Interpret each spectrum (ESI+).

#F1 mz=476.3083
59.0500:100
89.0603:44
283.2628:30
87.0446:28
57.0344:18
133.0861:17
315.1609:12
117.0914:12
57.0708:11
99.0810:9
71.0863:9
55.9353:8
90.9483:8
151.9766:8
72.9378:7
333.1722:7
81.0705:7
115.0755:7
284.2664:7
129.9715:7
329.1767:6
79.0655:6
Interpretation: By mass alone: 117.0914 C6H13O2+, 115.0755 C6H11O2+, 99.0810 C6H11O+, 89.0603 C4H9O2+, 87.0446 C4H7O2+, 81.0705 C6H9+, 71.0863 C5H11+, 59.0500 C3H7O+. Commonly read as 89.0603 (polyethylene glycol unit), though other structures fit. Formula: undetermined. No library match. RT = 32.7 min

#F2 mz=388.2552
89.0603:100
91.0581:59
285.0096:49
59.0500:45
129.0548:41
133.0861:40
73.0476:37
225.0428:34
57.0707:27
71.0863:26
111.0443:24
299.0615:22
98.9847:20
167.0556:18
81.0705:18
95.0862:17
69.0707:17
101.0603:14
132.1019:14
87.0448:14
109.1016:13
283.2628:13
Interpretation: By mass alone: 129.0548 C6H9O3+, 111.0443 C6H7O2+, 109.1016 C8H13+, 101.0603 C5H9O2+, 95.0862 C7H11+, 89.0603 C4H9O2+, 87.0448 C4H7O2+, 81.0705 C6H9+, 71.0863 C5H11+, 69.0707 C5H9+, 59.0500 C3H7O+. Commonly read as 89.0603 (polyethylene glycol unit), though other structures fit. Formula: undetermined. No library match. RT = 32.7 min

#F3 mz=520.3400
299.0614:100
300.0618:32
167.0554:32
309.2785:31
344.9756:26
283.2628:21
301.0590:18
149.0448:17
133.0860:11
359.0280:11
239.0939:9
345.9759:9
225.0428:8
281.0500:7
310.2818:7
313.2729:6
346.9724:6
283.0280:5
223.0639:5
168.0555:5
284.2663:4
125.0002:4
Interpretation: Reads as siloxane background ion. RT = 32.7 min

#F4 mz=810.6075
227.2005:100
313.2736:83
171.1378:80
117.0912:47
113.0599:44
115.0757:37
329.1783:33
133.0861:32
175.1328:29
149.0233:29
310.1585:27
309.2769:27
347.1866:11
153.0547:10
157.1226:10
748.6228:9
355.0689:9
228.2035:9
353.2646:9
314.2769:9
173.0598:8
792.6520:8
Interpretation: By mass alone: 157.1226 C9H17O2+, 117.0912 C6H13O2+, 115.0757 C6H11O2+, 113.0599 C6H9O2+. Formula: undetermined. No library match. RT = 32.7 min

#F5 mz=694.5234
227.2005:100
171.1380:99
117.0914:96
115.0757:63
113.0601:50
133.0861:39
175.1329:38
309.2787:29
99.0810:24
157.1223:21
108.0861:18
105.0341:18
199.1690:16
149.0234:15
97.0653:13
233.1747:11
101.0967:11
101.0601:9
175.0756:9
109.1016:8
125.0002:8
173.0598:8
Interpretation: By mass alone: 117.0914 C6H13O2+, 115.0757 C6H11O2+, 113.0601 C6H9O2+, 109.1016 C8H13+, 101.0967 C6H13O+, 101.0601 C5H9O2+, 99.0810 C6H11O+, 97.0653 C6H9O+. Formula: undetermined. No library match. RT = 32.7 min

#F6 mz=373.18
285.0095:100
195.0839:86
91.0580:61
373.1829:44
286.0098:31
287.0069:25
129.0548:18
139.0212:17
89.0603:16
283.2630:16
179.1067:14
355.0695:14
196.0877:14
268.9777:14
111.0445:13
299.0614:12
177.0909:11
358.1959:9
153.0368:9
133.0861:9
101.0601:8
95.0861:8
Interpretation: By mass alone: 129.0548 C6H9O3+, 111.0445 C6H7O2+, 101.0601 C5H9O2+, 95.0861 C7H11+, 89.0603 C4H9O2+. Commonly read as 89.0603 (polyethylene glycol unit), though other structures fit. Formula: undetermined. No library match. RT = 32.7 min

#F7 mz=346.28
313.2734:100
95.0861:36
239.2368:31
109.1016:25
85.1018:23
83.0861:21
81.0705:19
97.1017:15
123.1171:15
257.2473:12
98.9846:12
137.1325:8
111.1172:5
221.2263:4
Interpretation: By mass alone: 123.1171 C9H15+, 111.1172 C8H15+, 109.1016 C8H13+, 97.1017 C7H13+, 95.0861 C7H11+, 85.1018 C6H13+, 83.0861 C6H11+, 81.0705 C6H9+. Formula: undetermined. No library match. RT = 32.7 min

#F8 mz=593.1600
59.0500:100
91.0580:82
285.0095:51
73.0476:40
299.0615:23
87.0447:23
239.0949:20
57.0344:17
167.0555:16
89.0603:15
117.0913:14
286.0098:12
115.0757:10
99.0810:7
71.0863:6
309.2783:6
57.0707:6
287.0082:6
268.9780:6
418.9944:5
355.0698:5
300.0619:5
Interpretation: Reads as siloxane background ion. RT = 32.7 min

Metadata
Organism: Theonella swinhoei
Mass spectrometer: Q Exactive
Material: whole sponge
Strain: yellow chemotype
Study: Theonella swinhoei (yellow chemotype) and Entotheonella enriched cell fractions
